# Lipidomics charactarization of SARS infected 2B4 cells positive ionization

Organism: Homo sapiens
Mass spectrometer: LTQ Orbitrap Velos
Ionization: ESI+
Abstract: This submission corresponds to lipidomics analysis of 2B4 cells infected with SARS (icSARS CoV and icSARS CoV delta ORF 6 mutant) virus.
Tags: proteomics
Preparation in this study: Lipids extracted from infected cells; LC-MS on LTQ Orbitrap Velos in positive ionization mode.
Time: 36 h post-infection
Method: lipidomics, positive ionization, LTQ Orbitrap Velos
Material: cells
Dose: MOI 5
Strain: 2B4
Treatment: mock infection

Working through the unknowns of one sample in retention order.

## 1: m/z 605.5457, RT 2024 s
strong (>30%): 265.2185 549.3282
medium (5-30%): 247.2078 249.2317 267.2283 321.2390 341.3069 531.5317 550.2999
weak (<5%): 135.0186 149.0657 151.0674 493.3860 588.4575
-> Composition C39H73O4+; not identified further. A better scan would help confirm this.

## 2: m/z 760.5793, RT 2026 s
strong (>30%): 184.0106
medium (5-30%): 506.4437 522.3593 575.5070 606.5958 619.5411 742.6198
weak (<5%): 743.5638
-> Tentative composition C42H83NO8P+. A better scan would help confirm this.

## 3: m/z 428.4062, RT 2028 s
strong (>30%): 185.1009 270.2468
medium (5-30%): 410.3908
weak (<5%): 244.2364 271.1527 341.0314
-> Tentative composition C26H54NO3+.

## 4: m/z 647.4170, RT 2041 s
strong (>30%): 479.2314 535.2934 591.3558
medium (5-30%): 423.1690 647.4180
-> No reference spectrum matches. Ranked ion formulas (unconfirmed): C41H60O4P+ 0.48; C30H63O14+ 0.22; C31H59N4O10+ 0.17. Losses from the precursor: C4H8 to 591.3558.

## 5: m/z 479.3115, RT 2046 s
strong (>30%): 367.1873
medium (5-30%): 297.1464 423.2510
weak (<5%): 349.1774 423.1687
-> Tentative composition C31H43O4+.
Peak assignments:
- 423.2510 C27H35O4+ loss of C4H8
- 367.1873 C23H27O4+ loss of C8H16
- 349.1774 C23H25O3+ loss of C8H18O
- 297.1464 C19H21O3+ loss of C12H22O

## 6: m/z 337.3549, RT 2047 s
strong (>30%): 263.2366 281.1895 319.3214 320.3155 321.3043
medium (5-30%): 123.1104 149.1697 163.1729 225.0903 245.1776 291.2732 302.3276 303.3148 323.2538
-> Tentative composition C22H45N2+.

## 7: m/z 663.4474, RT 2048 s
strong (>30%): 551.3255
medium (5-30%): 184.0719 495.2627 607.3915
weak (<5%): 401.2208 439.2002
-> Likely Tris(2,4-di-tert-butylphenyl)phosphate, CC(C)(C)c1ccc(OP(=O)(Oc2ccc(C(C)(C)C)cc2C(C)(C)C)Oc2ccc(C(C)(C)C)cc2C(C)(C)C)c(C(C)(C)C)c1 or a close isomer (C42H63O4P, [M+H]+). Likely class: Organic phosphoric acids and derivatives.
Ranked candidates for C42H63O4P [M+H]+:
- Tris(2,4-di-tert-butylphenyl)phosphate, CC(C)(C)c1ccc(OP(=O)(Oc2ccc(C(C)(C)C)cc2C(C)(C)C)Oc2ccc(C(C)(C)C)cc2C(C)(C)C)c(C(C)(C)C)c1: 39%
- tris(3,5-ditert-butylphenyl) phosphate, CC(C)(C)c1cc(OP(=O)(Oc2cc(C(C)(C)C)cc(C(C)(C)C)c2)Oc2cc(C(C)(C)C)cc(C(C)(C)C)c2)cc(C(C)(C)C)c1: 4%
- something else: 57%
Peak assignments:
- 551.3255 C34H48O4P+ loss of C8H16
- 495.2627 C30H40O4P+ loss of C12H24
- 439.2002 C26H32O4P+

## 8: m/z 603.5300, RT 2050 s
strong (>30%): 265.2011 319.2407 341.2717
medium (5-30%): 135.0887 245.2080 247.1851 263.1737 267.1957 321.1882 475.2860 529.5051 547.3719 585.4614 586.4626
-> Composition C39H71O4+; not identified further. A better scan would help confirm this.

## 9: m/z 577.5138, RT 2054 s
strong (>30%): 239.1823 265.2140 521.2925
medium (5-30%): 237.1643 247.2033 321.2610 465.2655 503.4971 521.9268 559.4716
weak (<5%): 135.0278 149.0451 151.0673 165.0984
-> Tentative composition C37H69O4+.

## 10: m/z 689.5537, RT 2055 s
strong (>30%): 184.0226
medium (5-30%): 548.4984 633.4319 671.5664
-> Composition C38H78N2O6P+; not identified further.

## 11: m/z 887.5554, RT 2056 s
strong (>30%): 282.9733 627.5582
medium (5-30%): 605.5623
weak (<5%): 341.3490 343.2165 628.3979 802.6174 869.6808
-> Likely formula C47H83O13P ([M+H]+, ion C47H84O13P+). A better scan would help confirm this.
Peak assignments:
- 605.5623 C43H73O+

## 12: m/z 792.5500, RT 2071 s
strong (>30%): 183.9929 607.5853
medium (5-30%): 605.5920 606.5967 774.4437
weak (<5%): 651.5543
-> Tentative composition C45H79NO8P+. A better scan would help confirm this.

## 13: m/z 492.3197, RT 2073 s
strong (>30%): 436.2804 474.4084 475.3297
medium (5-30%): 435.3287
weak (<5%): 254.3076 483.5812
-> Composition C28H47NO4P+; not identified further. Another ion of the same compound would help confirm this. Much of the strong signal is not assigned to this ion.

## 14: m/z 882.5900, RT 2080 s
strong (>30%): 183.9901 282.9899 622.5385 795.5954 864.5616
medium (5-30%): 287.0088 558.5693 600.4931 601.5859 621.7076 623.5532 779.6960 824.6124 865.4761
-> A weak lead: PC 44:10, C52H84NO8P, [M+H]+. A better scan would help confirm this.
Peak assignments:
- 864.5616 C52H81O8P+•
- 601.5859 C41H77O2+
- 600.4931 C38H66NO4+
- 287.0088 C14H8O5P+
- 183.9901 C7H5O4P+•

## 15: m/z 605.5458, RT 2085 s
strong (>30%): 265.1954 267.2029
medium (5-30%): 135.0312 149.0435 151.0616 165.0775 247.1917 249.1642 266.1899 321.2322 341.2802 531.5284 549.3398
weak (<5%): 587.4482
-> Composition C39H73O4+; not identified further. A better scan would help confirm this.

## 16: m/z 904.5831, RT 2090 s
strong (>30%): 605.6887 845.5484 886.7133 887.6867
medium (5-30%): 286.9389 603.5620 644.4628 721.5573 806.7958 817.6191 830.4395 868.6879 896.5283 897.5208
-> Tentative composition C47H87NO13P+.

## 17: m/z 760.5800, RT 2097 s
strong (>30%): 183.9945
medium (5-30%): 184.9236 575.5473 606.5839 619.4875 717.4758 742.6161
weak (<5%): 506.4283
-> Tentative composition C42H83NO8P+. A better scan would help confirm this.

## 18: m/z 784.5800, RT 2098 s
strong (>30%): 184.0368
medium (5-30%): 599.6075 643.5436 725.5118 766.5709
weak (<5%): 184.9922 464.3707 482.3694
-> Tentative composition C44H83NO8P+. A better scan would help confirm this.

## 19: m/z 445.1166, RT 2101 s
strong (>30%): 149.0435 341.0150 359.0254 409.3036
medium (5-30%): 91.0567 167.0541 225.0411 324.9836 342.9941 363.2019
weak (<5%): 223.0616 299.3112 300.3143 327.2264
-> Likely siloxane background ion.

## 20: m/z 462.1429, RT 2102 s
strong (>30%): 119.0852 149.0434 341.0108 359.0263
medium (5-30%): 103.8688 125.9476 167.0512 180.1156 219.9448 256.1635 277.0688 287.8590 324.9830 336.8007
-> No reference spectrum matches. No formula scored well. Fragments with one fitting formula: 149.0434 C5H9O5+, 119.0852 C9H11+.

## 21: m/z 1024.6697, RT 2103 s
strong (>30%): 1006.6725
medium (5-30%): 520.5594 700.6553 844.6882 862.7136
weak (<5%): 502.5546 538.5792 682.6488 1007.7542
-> Tentative composition C52H98NO18+.

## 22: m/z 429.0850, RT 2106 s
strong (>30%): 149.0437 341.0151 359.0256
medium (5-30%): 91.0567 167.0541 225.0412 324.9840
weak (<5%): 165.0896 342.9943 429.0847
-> Likely siloxane background ion.

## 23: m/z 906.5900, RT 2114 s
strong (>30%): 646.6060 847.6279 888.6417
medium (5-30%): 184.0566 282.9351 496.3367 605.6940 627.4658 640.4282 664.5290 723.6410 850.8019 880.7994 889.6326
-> Tentative composition C47H87NO13P+. What was isolated is the M+2 isotope of that ion.

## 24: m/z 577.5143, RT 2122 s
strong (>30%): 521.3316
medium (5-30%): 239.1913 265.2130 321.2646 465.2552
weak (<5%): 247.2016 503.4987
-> Tentative composition C37H69O4+. A better scan would help confirm this. Much of the strong signal is not assigned to this ion.

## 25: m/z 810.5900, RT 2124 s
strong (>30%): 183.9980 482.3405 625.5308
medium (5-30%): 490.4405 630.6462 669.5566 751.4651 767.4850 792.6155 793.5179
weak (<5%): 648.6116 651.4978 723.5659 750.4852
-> Tentative composition C46H85NO8P+. A better scan would help confirm this. Much of the strong signal is not assigned to this ion.

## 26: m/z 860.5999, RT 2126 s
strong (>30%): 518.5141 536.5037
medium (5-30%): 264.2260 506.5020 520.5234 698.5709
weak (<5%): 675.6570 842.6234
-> Composition C46H86NO13+; not identified further. A better scan would help confirm this.

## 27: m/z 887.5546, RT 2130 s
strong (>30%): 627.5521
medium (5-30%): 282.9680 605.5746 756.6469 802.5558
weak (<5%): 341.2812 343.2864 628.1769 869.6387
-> Likely formula C45H85O13P ([M+Na]+, ion C45H85NaO13P+). Likely class: Glycerophospholipids. A better scan would help confirm this.
Peak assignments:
- 627.5521 C38H75O6+

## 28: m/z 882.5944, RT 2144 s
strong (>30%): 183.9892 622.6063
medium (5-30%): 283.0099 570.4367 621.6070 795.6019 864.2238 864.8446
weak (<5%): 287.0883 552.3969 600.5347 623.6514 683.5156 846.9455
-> Tentative composition C52H85NO8P+. A better scan would help confirm this.

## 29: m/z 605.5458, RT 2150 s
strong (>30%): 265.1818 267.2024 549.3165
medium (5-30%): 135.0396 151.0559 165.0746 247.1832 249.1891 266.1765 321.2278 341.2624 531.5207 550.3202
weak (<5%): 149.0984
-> Composition C39H73O4+; not identified further. A better scan would help confirm this.
